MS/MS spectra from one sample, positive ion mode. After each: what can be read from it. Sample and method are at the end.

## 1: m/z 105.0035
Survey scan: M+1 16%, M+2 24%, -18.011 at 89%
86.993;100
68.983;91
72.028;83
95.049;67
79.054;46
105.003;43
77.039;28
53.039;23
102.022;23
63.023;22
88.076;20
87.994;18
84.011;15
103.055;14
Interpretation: Precursor loses H2O to 86.993, 2 H2O to 68.983. Formula: undetermined. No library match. Elutes at 222 s. CE 40.

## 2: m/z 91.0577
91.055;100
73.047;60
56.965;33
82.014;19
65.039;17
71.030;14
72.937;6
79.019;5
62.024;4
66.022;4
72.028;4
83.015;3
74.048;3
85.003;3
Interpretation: Likely siloxane background ion. This scan alone may not settle the call. Confidence 0.93. The spectrum may be mixed. Elutes at 224 s. CE 40.

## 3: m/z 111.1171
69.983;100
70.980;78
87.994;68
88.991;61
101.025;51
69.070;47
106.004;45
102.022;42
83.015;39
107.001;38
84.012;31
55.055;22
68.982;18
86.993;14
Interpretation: Tentative composition C8H15+. This spectrum alone may not be enough to confirm it. Much of the strong signal is not assigned to this ion. The spectrum may be mixed. Elutes at 224 s. CE 40.

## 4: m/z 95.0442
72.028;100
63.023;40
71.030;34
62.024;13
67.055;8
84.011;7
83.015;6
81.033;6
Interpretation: Formula: undetermined. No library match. The spectrum may be mixed. Elutes at 223 s. CE 40.

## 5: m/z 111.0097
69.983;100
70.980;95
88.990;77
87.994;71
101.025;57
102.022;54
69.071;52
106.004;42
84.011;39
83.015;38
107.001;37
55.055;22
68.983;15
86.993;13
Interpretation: Precursor loses CO to 83.015. Formula: undetermined. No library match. The spectrum may be mixed. Elutes at 222 s. CE 40.

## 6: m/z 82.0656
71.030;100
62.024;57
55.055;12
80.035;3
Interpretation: Small ions: 55.055 C4H7+. Formula: undetermined. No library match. The spectrum may be mixed. Elutes at 222 s. CE 40.

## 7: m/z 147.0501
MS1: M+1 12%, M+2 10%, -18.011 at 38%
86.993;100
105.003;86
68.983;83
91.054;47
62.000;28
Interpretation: Likely magnesium adduct ion: MgC4H11O4+. Confidence 0.61. Elutes at 223 s. CE 40.

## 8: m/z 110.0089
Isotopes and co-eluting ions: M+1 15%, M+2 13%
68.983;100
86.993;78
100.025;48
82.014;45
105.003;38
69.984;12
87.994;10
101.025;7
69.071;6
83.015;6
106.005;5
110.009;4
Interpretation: Likely magnesium adduct ion: MgC3H4NO2+. Confidence 0.96. Elutes at 222 s. CE 40.

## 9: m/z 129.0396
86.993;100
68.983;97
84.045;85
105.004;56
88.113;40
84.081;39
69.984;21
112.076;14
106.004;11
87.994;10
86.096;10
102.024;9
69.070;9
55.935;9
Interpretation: Likely magnesium adduct ion: MgC4H9O3+. Confidence 0.75. The spectrum may be mixed. Elutes at 222 s. CE 40.

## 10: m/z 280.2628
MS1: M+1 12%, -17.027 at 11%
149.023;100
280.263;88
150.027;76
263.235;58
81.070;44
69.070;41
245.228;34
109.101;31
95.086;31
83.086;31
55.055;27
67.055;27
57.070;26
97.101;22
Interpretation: Tentative composition C18H34NO+. This scan alone may not settle the call. Elutes at 224 s. CE 40.

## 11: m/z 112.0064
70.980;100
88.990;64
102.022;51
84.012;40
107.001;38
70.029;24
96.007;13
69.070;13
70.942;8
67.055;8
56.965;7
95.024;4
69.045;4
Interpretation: Likely calcium adduct ion: CaC3H6NO+. Confidence 0.65. Elutes at 222 s. CE 40.

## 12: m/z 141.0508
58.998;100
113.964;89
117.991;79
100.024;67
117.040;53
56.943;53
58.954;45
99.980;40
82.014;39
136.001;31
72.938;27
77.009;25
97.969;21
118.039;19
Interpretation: Likely magnesium adduct ion: MgC4H9N2O2+. Confidence 0.75. The spectrum may be mixed. Elutes at 223 s. CE 40.

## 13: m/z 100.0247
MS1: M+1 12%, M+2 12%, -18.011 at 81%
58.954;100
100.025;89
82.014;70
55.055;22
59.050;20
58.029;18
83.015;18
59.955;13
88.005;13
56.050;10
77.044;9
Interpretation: Precursor loses H2O to 82.014. Formula: undetermined. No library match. Elutes at 222 s. CE 40.

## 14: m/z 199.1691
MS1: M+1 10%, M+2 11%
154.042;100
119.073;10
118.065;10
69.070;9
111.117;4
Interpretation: Tentative composition C12H23O2+. This spectrum alone may not be enough to confirm it. Much of the strong signal is not assigned to this ion. Elutes at 223 s. CE 40.

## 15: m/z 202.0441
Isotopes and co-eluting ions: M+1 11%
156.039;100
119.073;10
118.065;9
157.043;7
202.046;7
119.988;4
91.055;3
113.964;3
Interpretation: Composition C9H11ClNO2+; not identified further. What was isolated is the M+2 isotope of that ion. Elutes at 222 s. CE 40.

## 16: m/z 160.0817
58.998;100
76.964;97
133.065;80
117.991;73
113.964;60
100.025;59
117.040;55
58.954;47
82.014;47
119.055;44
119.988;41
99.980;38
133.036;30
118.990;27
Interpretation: Likely magnesium adduct ion: MgC5H14NO3+. Confidence 0.57. The spectrum may be mixed. Elutes at 222 s. CE 40.

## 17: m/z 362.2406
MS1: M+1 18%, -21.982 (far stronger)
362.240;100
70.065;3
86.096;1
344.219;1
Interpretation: [M+Na]+ of C18H33N3O3, probably O=C1CCCCCNC(=O)CCCCCNC(=O)CCCCCN1. Likely class: Lactams. This ion alone may not settle the call. Confidence 0.70. Elutes at 224 s. CE 40.
Assigned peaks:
  70.065 = C4H8N+
  86.096 = C5H12N+
  362.240 = C18H33N3NaO3+ precursor

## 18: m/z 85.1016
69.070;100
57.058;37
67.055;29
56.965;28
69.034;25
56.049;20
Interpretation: Tentative composition C6H13+. The spectrum may be mixed. Elutes at 223 s. CE 40.

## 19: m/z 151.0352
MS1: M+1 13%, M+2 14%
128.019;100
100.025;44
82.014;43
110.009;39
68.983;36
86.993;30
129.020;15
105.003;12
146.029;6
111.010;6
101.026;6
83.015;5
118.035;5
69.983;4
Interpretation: Likely magnesium adduct ion: MgC5H7N2O2+. Confidence 0.79. Elutes at 222 s. CE 40.

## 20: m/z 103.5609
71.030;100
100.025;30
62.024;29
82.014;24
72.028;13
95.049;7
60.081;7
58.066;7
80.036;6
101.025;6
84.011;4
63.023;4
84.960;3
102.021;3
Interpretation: Formula: undetermined. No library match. The spectrum may be mixed. Elutes at 224 s. CE 40.

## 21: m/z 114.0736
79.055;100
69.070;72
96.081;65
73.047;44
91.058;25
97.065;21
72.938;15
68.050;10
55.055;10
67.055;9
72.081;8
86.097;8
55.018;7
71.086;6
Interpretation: Formula: undetermined. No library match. The spectrum may be mixed. Elutes at 222 s. CE 40.

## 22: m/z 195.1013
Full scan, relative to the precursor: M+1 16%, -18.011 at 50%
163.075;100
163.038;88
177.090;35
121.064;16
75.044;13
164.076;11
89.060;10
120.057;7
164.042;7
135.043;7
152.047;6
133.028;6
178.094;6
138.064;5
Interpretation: Tentative composition C11H15O3+. This spectrum alone may not be enough to confirm it. Confidence 0.84. Elutes at 223 s. CE 40.
Candidates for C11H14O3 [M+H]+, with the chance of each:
  3,3-dimethoxy-1-phenylpropan-1-one, COC(CC(=O)c1ccccc1)OC (8%)
  1-[3-(dimethoxymethyl)phenyl]ethanone, COC(OC)c1cccc(C(C)=O)c1 (4%)
  something else (88%)
Assigned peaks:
  75.044 = C3H7O2+ (C8H8O lost)
  121.064 = C8H9O+ (C3H6O2 lost)
  135.043 = C8H7O2+ (C3H8O lost)
  163.075 = C10H11O2+ (CH4O lost)

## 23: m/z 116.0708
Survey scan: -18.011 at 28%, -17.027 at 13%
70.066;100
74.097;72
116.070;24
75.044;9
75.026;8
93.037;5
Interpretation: Likely formula C5H9NO2 ([M+H]+, ion C5H10NO2+). Likely class: Carboxylic acids and derivatives. Confidence 0.77. Elutes at 223 s. CE 40.
Candidates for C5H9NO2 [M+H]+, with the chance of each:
  Proline, O=C(O)C1CCCN1 (44%)
  something else (56%)
Assigned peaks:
  70.066 = C4H8N+ (CH2O2 lost)
  75.044 = C3H7O2+ (C2H3N lost)
  116.070 = C5H10NO2+ precursor

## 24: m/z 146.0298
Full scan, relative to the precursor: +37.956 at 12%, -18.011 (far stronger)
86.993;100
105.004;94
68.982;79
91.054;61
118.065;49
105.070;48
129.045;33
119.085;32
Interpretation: Likely magnesium adduct ion: MgC3H8NO4+. Confidence 0.61. Elutes at 223 s. CE 40.

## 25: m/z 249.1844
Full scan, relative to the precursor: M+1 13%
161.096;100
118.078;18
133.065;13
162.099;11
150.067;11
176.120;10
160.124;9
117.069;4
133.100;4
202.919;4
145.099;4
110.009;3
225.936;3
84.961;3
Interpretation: Likely formula C16H24O2 ([M+H]+, ion C16H25O2+). Confidence 0.76. Elutes at 223 s. CE 40.
Assigned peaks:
  117.069 = C9H9+ (C7H16O2 lost)
  118.078 = C9H10+•
  133.065 = C9H9O+ (C7H16O lost)
  150.067 = C9H10O2+•
  161.096 = C11H13O+ (C5H12O lost)
  176.120 = C12H16O+•

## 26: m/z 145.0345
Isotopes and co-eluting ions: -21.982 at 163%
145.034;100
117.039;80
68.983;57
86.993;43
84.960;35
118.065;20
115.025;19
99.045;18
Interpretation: Likely magnesium adduct ion: MgC4H9O4+. Confidence 0.53. Elutes at 223 s. CE 40.

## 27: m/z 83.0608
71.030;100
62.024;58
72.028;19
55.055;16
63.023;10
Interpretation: Small ions: 55.055 C4H7+. Formula: undetermined. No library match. The spectrum may be mixed. Elutes at 222 s. CE 40.

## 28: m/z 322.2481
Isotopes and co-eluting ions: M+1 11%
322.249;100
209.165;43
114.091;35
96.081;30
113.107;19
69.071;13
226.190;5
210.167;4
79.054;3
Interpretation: Tentative composition C18H32N3O2+. Confidence 0.83. Elutes at 222 s. CE 40.
Assigned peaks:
  69.071 = C5H9+
  79.054 = C6H7+
  96.081 = C6H10N+
  113.107 = C6H13N2+
  114.091 = C6H12NO+
  209.165 = C12H21N2O+ (C6H11NO lost)
  322.249 = C18H32N3O2+ precursor

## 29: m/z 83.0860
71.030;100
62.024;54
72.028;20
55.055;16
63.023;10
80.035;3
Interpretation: Small ions: 55.055 C4H7+. Formula: undetermined. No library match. The spectrum may be mixed. Elutes at 223 s. CE 40.

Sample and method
Sample origin: Homo sapiens
Acquired on: Thermo Q Exactive HF-X Orbitrap
Material: gastric cancer cells
Genotype: ESRP1 knockdown (shRNA)
Strain: SNU-668 Erastin-resistant
Method: positive ion mode
This injection: chromatography: Reversed phase; ACQUITY UPLC HSS T3 (100 x 2.1 mm, 1.8 µm); sample source: siESRP1_6
Study: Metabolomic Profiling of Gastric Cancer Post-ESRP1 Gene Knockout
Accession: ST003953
